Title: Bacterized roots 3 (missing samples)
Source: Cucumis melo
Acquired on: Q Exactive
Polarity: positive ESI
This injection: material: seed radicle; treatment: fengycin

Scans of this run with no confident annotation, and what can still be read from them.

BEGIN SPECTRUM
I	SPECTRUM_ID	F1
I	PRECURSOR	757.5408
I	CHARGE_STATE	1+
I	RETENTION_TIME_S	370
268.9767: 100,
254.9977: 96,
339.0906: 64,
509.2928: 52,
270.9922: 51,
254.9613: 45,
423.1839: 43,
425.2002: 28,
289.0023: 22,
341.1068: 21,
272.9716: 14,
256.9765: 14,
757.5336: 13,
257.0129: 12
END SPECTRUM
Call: No formula scored well. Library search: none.

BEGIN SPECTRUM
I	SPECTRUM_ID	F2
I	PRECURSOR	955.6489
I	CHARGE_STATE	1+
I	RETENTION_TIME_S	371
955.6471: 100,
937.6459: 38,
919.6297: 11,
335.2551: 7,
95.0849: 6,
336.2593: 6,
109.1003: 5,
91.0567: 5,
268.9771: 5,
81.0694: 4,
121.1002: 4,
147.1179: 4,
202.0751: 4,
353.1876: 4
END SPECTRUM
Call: Neutral losses: 2 H2O to 919.6297. By mass alone: 121.1002 C9H13+, 109.1003 C8H13+, 95.0849 C7H11+, 81.0694 C6H9+. No formula scored well. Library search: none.

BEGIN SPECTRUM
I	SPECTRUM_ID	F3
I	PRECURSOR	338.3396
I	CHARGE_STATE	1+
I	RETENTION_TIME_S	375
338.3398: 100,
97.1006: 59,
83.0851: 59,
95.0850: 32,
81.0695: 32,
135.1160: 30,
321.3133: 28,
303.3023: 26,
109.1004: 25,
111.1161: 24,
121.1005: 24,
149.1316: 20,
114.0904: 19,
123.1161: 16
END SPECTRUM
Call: C22H44NO+; most likely C22H43NO as [M+H]+. No structure assigned. Likely class: Fatty Acyls. Confidence 0.98.
Assigned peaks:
  81.0695 C6H9+
  83.0851 C6H11+
  95.0850 C7H11+
  97.1006 C7H13+
  109.1004 C8H13+
  111.1161 C8H15+
  114.0904 C6H12NO+
  121.1005 C9H13+
  123.1161 C9H15+
  135.1160 C10H15+
  149.1316 C11H17+
  303.3023 C22H39+ loss of H2O + NH3
  321.3133 C22H41O+ loss of NH3
  338.3398 precursor

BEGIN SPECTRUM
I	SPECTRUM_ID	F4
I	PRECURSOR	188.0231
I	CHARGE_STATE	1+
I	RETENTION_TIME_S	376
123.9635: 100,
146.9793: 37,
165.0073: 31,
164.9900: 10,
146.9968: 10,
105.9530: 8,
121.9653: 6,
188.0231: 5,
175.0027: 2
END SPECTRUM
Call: Probably not a sample metabolite as such: iron adduct ion, FeC5H12N2O2+. Confidence 0.81.

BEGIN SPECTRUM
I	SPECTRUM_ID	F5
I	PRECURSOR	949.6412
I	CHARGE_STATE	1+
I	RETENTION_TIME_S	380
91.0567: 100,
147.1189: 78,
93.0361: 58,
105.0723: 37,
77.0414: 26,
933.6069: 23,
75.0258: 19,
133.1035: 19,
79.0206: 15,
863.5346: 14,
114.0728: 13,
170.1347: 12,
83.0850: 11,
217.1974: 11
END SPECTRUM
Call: By mass alone: 83.0850 C6H11+. No formula scored well. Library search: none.

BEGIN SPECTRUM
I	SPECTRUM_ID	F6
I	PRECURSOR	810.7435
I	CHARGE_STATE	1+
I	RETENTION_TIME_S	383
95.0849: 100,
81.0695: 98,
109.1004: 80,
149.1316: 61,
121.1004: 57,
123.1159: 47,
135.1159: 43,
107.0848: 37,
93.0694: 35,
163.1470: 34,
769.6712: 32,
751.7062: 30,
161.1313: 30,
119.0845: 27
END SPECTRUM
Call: By mass alone: 163.1470 C12H19+, 161.1313 C12H17+, 149.1316 C11H17+, 135.1159 C10H15+, 123.1159 C9H15+, 121.1004 C9H13+, 119.0845 C9H11+, 109.1004 C8H13+, 107.0848 C8H11+, 95.0849 C7H11+, 93.0694 C7H9+, 81.0695 C6H9+. No formula scored well. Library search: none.

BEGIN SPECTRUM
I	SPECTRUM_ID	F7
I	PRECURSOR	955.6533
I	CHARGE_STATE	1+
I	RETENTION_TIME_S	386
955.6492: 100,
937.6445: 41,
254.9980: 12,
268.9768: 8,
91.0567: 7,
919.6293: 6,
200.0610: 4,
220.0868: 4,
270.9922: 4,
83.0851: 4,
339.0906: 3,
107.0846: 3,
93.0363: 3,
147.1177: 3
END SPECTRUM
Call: Neutral losses: H2O to 937.6445, 2 H2O to 919.6293. By mass alone: 107.0846 C8H11+, 83.0851 C6H11+. No formula scored well. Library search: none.

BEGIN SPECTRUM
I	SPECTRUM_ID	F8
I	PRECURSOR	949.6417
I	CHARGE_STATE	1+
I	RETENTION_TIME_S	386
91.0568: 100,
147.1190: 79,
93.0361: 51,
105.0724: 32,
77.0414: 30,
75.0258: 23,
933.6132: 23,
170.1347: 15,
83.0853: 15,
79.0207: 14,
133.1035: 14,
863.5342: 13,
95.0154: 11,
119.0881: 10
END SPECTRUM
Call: By mass alone: 83.0853 C6H11+. No formula scored well. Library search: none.

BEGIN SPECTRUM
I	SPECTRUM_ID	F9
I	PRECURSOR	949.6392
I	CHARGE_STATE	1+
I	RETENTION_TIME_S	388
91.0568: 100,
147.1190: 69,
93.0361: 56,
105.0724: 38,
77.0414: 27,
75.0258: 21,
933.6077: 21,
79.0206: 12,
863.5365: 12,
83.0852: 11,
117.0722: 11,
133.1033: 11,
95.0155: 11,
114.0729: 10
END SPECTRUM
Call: By mass alone: 83.0852 C6H11+. No formula scored well. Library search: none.

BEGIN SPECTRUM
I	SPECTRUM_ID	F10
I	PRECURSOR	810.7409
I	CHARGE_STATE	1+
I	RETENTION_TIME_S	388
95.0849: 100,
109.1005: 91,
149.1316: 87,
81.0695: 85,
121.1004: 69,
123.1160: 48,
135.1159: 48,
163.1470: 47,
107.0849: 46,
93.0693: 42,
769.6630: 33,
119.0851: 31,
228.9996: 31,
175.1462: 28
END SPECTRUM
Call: By mass alone: 163.1470 C12H19+, 149.1316 C11H17+, 135.1159 C10H15+, 123.1160 C9H15+, 121.1004 C9H13+, 119.0851 C9H11+, 109.1005 C8H13+, 107.0849 C8H11+, 95.0849 C7H11+, 93.0693 C7H9+, 81.0695 C6H9+. No formula scored well. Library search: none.

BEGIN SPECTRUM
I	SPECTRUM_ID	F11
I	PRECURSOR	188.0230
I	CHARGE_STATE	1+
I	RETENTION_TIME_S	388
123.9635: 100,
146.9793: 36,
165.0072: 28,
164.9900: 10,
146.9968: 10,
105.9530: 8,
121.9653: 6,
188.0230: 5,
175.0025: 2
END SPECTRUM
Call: Probably not a sample metabolite as such: iron adduct ion, FeC5H12N2O2+. Confidence 0.81.

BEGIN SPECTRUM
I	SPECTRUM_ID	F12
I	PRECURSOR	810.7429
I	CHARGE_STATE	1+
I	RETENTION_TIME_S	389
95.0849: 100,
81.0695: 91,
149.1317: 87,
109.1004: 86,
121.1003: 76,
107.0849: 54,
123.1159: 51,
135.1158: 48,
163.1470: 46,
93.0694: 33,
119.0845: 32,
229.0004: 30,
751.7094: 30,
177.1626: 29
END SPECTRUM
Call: By mass alone: 163.1470 C12H19+, 149.1317 C11H17+, 135.1158 C10H15+, 123.1159 C9H15+, 121.1003 C9H13+, 119.0845 C9H11+, 109.1004 C8H13+, 107.0849 C8H11+, 95.0849 C7H11+, 93.0694 C7H9+, 81.0695 C6H9+. No formula scored well. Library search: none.

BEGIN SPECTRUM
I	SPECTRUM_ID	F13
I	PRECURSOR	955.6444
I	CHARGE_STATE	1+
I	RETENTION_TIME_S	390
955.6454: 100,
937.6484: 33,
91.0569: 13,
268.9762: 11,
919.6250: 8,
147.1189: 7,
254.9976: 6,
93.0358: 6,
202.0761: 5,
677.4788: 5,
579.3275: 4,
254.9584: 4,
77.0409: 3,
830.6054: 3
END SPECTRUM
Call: Neutral losses: 2 H2O to 919.6250. No formula scored well. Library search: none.

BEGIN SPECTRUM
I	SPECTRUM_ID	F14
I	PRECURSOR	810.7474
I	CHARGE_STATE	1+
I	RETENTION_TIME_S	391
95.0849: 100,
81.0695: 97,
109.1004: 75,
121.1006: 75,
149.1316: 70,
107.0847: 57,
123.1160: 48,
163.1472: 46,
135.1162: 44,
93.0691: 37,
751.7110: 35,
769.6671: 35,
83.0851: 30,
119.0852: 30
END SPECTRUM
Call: By mass alone: 163.1472 C12H19+, 149.1316 C11H17+, 135.1162 C10H15+, 123.1160 C9H15+, 121.1006 C9H13+, 119.0852 C9H11+, 109.1004 C8H13+, 107.0847 C8H11+, 95.0849 C7H11+, 93.0691 C7H9+, 83.0851 C6H11+, 81.0695 C6H9+. No formula scored well. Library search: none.

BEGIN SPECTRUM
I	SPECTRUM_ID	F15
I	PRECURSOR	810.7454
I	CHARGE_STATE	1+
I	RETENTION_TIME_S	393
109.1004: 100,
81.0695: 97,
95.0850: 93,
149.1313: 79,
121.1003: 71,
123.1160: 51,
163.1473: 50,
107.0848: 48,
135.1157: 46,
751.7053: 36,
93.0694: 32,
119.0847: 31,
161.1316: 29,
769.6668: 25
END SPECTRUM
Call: By mass alone: 163.1473 C12H19+, 161.1316 C12H17+, 149.1313 C11H17+, 135.1157 C10H15+, 123.1160 C9H15+, 121.1003 C9H13+, 119.0847 C9H11+, 109.1004 C8H13+, 107.0848 C8H11+, 95.0850 C7H11+, 93.0694 C7H9+, 81.0695 C6H9+. No formula scored well. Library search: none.

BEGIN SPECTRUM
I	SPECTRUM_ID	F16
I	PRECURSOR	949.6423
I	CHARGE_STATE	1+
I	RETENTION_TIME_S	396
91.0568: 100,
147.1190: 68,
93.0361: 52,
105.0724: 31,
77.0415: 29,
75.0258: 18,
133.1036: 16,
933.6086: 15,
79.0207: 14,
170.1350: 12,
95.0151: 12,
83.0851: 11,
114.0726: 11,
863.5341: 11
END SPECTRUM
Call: By mass alone: 83.0851 C6H11+. No formula scored well. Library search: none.

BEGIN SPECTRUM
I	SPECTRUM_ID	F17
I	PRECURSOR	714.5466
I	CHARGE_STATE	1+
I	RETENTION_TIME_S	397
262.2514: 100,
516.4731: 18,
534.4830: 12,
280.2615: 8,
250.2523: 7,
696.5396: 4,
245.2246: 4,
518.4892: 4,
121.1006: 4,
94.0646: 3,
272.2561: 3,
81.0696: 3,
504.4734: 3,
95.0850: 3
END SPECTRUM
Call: Tentatively the lipid HexCer 34:2;O3 (C40H75NO9, [M+H]+). Confidence 0.63.
Assigned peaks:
  245.2246 C18H29+
  250.2523 C17H32N+
  262.2514 C18H32N+
  280.2615 C18H34NO+
  516.4731 C34H62NO2+
  518.4892 C34H64NO2+
  534.4830 C34H64NO3+

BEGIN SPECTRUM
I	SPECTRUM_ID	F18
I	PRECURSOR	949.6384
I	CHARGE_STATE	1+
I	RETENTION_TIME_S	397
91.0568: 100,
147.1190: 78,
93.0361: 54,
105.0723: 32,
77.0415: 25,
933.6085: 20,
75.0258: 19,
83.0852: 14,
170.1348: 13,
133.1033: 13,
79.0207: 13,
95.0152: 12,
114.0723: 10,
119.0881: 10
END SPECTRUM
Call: By mass alone: 83.0852 C6H11+. No formula scored well. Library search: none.

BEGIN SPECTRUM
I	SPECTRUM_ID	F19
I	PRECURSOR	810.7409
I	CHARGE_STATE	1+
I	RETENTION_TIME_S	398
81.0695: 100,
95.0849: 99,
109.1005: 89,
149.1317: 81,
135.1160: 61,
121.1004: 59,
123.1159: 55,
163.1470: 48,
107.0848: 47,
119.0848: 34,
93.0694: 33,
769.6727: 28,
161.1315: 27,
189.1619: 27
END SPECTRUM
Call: By mass alone: 163.1470 C12H19+, 161.1315 C12H17+, 149.1317 C11H17+, 135.1160 C10H15+, 123.1159 C9H15+, 121.1004 C9H13+, 119.0848 C9H11+, 109.1005 C8H13+, 107.0848 C8H11+, 95.0849 C7H11+, 93.0694 C7H9+, 81.0695 C6H9+. No formula scored well. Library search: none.

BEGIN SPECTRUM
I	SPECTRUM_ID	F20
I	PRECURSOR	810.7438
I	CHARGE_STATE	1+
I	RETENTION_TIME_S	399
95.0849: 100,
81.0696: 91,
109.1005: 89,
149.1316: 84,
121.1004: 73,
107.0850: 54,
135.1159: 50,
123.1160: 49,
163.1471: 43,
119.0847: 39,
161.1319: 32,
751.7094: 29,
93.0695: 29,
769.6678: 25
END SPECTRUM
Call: By mass alone: 163.1471 C12H19+, 161.1319 C12H17+, 149.1316 C11H17+, 135.1159 C10H15+, 123.1160 C9H15+, 121.1004 C9H13+, 119.0847 C9H11+, 109.1005 C8H13+, 107.0850 C8H11+, 95.0849 C7H11+, 93.0695 C7H9+, 81.0696 C6H9+. No formula scored well. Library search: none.

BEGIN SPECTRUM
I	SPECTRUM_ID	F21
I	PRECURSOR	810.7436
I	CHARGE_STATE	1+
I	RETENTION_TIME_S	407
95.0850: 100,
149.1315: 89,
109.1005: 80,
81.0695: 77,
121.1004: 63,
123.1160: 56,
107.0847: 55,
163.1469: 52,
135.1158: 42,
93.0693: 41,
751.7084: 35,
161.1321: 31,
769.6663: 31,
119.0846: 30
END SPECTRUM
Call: By mass alone: 163.1469 C12H19+, 161.1321 C12H17+, 149.1315 C11H17+, 135.1158 C10H15+, 123.1160 C9H15+, 121.1004 C9H13+, 119.0846 C9H11+, 109.1005 C8H13+, 107.0847 C8H11+, 95.0850 C7H11+, 93.0693 C7H9+, 81.0695 C6H9+. No formula scored well. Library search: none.

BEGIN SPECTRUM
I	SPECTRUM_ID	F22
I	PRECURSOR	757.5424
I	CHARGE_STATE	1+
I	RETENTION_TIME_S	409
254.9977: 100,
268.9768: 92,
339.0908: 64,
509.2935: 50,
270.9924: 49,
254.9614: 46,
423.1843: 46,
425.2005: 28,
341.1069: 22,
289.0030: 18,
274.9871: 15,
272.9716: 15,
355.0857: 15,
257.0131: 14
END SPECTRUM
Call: No formula scored well. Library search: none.

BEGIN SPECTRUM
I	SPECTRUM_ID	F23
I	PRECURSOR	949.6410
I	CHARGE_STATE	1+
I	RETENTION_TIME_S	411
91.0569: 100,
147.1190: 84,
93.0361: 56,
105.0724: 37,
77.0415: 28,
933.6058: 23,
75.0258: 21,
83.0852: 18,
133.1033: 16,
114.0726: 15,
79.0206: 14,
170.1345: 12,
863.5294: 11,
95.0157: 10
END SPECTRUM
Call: By mass alone: 83.0852 C6H11+. No formula scored well. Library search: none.

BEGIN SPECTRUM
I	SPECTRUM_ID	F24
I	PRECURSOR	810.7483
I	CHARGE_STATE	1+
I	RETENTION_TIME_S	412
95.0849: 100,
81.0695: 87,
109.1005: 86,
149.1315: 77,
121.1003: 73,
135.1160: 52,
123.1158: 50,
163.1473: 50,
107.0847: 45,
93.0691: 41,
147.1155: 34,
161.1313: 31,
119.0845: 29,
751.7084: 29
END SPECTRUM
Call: By mass alone: 163.1473 C12H19+, 161.1313 C12H17+, 149.1315 C11H17+, 147.1155 C11H15+, 135.1160 C10H15+, 123.1158 C9H15+, 121.1003 C9H13+, 119.0845 C9H11+, 109.1005 C8H13+, 107.0847 C8H11+, 95.0849 C7H11+, 93.0691 C7H9+, 81.0695 C6H9+. No formula scored well. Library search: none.

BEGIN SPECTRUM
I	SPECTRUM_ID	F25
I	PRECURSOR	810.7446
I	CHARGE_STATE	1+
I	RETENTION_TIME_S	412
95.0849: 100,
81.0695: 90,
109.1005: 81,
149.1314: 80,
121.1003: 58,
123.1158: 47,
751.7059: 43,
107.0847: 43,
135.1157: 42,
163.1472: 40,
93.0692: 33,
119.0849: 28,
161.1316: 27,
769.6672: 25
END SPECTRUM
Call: By mass alone: 163.1472 C12H19+, 161.1316 C12H17+, 149.1314 C11H17+, 135.1157 C10H15+, 123.1158 C9H15+, 121.1003 C9H13+, 119.0849 C9H11+, 109.1005 C8H13+, 107.0847 C8H11+, 95.0849 C7H11+, 93.0692 C7H9+, 81.0695 C6H9+. No formula scored well. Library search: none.

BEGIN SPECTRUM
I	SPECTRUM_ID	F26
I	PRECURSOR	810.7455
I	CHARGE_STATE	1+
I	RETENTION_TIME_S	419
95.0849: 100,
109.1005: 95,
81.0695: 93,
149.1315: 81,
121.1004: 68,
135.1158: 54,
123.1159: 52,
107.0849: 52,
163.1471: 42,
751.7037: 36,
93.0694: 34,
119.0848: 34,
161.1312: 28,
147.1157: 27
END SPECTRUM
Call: By mass alone: 163.1471 C12H19+, 161.1312 C12H17+, 149.1315 C11H17+, 147.1157 C11H15+, 135.1158 C10H15+, 123.1159 C9H15+, 121.1004 C9H13+, 119.0848 C9H11+, 109.1005 C8H13+, 107.0849 C8H11+, 95.0849 C7H11+, 93.0694 C7H9+, 81.0695 C6H9+. No formula scored well. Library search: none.

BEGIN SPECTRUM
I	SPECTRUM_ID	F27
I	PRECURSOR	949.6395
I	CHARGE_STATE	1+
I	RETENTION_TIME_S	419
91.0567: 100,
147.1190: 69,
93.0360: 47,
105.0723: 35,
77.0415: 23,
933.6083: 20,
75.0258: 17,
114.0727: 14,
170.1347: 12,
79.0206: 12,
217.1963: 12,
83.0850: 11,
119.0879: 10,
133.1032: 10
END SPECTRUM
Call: By mass alone: 83.0850 C6H11+. No formula scored well. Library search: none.

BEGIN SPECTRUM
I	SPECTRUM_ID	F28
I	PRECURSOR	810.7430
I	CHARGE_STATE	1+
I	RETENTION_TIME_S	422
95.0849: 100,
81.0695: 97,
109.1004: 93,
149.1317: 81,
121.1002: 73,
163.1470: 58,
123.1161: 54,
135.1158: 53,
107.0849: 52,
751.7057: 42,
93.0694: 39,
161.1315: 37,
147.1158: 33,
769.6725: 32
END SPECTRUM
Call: By mass alone: 163.1470 C12H19+, 161.1315 C12H17+, 149.1317 C11H17+, 147.1158 C11H15+, 135.1158 C10H15+, 123.1161 C9H15+, 121.1002 C9H13+, 109.1004 C8H13+, 107.0849 C8H11+, 95.0849 C7H11+, 93.0694 C7H9+, 81.0695 C6H9+. No formula scored well. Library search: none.

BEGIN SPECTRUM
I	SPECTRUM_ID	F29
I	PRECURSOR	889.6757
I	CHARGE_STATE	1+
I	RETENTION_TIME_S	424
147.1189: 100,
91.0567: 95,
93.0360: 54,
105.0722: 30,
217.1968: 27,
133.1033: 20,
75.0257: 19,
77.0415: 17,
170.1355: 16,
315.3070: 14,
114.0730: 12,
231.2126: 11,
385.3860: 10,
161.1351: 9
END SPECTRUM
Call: No formula scored well. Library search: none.
